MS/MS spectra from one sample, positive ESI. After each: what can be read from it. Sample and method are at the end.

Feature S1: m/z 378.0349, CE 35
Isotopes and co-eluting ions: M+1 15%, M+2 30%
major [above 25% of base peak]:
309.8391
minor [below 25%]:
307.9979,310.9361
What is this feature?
Likely inorganic or metal-containing ion. This scan alone may not settle the call. Retention time: 0.0 min.

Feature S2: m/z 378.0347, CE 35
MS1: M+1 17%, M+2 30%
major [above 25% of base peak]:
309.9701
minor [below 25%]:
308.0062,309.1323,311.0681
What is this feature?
Likely inorganic or metal-containing ion. This scan alone may not settle the call. Retention time: 0.2 min.

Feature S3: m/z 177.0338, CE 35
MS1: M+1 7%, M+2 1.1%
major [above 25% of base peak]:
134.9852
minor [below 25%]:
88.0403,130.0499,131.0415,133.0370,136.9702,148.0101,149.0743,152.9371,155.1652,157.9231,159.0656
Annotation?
Likely inorganic or metal-containing ion. This scan alone may not settle the call. Retention time: 0.3 min.

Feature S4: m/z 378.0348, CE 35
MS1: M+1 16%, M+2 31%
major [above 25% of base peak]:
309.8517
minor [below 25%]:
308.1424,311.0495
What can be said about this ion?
Likely inorganic or metal-containing ion. This scan alone may not settle the call. Retention time: 0.8 min.

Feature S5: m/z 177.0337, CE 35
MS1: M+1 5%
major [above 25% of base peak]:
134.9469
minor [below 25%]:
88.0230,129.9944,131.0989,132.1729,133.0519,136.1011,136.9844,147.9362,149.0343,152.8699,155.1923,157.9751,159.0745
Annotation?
Likely inorganic or metal-containing ion. This scan alone may not settle the call. Retention time: 0.9 min.

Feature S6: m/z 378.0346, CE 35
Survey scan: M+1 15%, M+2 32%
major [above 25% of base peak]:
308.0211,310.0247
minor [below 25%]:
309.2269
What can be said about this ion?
Likely inorganic or metal-containing ion. This scan alone may not settle the call. Retention time: 1.1 min.

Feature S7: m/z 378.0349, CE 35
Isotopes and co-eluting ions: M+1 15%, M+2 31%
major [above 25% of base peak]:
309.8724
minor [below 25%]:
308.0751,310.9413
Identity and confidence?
Likely inorganic or metal-containing ion. This scan alone may not settle the call. Retention time: 1.1 min.

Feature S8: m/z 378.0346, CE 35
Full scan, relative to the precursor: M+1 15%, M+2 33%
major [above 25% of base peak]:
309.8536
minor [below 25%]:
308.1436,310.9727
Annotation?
Likely inorganic or metal-containing ion. Retention time: 1.5 min.

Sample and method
Listed for the study as a whole: Jatropha curcas, blank sample
Instrument: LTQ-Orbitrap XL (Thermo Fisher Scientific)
Run details: organism: Jatropha curcas; tissue: fruit; isolate: KDRI2022_SE15_JC0001; dev stage: stage 1 (female flower-buds)
Data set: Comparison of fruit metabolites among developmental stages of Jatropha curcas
